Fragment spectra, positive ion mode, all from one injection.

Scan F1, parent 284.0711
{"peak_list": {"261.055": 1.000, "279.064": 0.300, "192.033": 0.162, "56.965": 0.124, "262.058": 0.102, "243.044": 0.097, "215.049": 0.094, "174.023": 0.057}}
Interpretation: Likely metal adduct ion. Elutes at 1.5 min.

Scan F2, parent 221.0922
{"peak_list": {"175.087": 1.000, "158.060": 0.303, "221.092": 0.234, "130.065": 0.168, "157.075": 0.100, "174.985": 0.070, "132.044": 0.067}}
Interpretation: [M+H]+ of C11H12N2O3; best candidate, uncertain: Oxindolylalanine, NC(CC1C(=O)Nc2ccccc21)C(=O)O. Class: Indoles and derivatives. Elutes at 1.5 min.
Chance of each structure for C11H12N2O3 [M+H]+: Oxindolylalanine, NC(CC1C(=O)Nc2ccccc21)C(=O)O (0.64); O=C(O)C1CC2c3ccccc3NOC2N1 (0.04); 2-(3-amino-2-oxo-3,4-dihydro-1H-quinolin-4-yl)acetic acid, NC1C(=O)Nc2ccccc2C1CC(=O)O (0.04); O=C(O)C1CC2(O)c3ccccc3NC2N1 (0.03); not listed (0.25)
Peak formulas, by exact mass: 130.065: C9H8N+ loss of C2H5NO3; 132.044: C8H6NO+ loss of C3H7NO2; 157.075: C10H9N2+ loss of CH2O2 + H2O; 158.060: C10H8NO+ loss of CH5NO2; 175.087: C10H11N2O+ loss of CH2O2; 221.092: C11H13N2O3+ (precursor)

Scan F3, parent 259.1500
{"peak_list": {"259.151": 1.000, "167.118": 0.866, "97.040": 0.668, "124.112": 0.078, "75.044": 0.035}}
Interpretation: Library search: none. No confident formula. Elutes at 3.8 min.

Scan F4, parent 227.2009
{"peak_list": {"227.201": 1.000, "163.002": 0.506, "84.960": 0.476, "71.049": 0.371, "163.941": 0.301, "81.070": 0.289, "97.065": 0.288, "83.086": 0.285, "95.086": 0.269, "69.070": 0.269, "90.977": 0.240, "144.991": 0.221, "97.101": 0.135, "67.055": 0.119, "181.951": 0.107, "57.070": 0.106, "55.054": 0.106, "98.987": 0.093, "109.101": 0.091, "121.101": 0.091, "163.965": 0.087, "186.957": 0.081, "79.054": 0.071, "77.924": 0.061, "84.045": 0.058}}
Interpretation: Best ion formula, uncertain: C14H27O2+. Elutes at 5.5 min.
Peak formulas, by exact mass: 55.054: C4H7+ loss of C10H20O2; 57.070: C4H9+ loss of C10H18O2; 67.055: C5H7+ loss of C9H20O2; 69.070: C5H9+ loss of C9H18O2; 71.049: C4H7O+ loss of C10H20O; 79.054: C6H7+ loss of C8H20O2; 81.070: C6H9+ loss of C8H18O2; 83.086: C6H11+ loss of C8H16O2; 95.086: C7H11+ loss of C7H16O2; 97.065: C6H9O+ loss of C8H18O; 97.101: C7H13+ loss of C7H14O2; 109.101: C8H13+ loss of C6H14O2; 121.101: C9H13+ loss of C5H14O2; 227.201: C14H27O2+ (precursor)

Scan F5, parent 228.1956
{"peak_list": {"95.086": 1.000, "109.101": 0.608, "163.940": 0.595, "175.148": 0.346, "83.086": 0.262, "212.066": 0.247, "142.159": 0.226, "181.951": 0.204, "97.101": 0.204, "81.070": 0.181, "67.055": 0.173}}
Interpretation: Ion C13H26NO2+, likely [M+H]+ of C13H25NO2; structure open. Elutes at 5.8 min.
Peak formulas, by exact mass: 67.055: C5H7+ loss of C8H19NO2; 81.070: C6H9+ loss of C7H17NO2; 83.086: C6H11+ loss of C7H15NO2; 95.086: C7H11+ loss of C6H15NO2; 97.101: C7H13+ loss of C6H13NO2; 109.101: C8H13+ loss of C5H13NO2; 142.159: C9H20N+ loss of C4H6O2; 175.148: C13H19+ loss of 2 H2O + NH3

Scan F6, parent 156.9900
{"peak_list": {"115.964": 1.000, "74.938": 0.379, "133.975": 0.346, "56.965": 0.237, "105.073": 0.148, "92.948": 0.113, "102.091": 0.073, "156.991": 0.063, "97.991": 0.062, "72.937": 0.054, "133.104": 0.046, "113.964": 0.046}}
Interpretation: Likely inorganic or metal-containing ion. Elutes at 6.0 min.

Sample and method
Source given for the study: food fermentation metagenome
MS platform: Q Exactive
Preparation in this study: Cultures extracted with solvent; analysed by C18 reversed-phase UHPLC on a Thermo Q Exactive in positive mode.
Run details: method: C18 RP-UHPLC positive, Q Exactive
Dataset: cheese cultures - Jan 2018
